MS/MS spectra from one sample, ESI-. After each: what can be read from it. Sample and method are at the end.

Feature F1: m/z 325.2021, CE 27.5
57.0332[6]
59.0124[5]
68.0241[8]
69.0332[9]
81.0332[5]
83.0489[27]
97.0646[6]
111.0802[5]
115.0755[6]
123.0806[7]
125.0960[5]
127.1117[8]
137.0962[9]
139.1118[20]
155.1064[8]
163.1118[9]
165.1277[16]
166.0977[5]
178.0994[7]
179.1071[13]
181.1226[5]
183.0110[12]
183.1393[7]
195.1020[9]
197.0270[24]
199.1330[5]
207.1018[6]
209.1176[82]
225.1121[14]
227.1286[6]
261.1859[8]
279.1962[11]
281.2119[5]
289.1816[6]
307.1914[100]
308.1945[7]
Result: The ion is C18H29O5-.

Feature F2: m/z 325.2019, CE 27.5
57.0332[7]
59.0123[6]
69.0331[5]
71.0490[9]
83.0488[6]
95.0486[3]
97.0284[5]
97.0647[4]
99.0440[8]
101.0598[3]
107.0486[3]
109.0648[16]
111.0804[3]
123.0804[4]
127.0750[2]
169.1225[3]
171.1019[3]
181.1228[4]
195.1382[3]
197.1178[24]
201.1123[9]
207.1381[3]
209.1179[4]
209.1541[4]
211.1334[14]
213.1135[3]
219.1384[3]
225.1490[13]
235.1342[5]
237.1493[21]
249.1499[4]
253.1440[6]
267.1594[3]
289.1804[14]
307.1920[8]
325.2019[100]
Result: Losses from the precursor: H2O to 307.1920.

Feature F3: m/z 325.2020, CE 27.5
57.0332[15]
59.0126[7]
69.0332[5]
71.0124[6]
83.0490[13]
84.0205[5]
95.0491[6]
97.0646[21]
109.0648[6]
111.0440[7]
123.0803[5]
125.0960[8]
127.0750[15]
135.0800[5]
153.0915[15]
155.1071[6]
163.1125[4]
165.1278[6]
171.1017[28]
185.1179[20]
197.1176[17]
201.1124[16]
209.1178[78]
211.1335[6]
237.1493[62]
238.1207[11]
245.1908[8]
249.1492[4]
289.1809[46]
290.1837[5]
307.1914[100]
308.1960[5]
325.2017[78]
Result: Best ion formula, uncertain: C18H29O5-. The call may need more than this one scan.
Annotated peaks: 325.2017: C18H29O5- precursor; 307.1914: C18H27O4- (loss of H2O); 289.1809: C18H25O3- (loss of 2 H2O); 237.1493: C14H21O3- (loss of C4H8O2); 185.1179: C10H17O3-; 163.1125: C11H15O-

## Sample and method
Species named by the depositors: Cucurbita moschata
MS platform: Q Exactive
Study: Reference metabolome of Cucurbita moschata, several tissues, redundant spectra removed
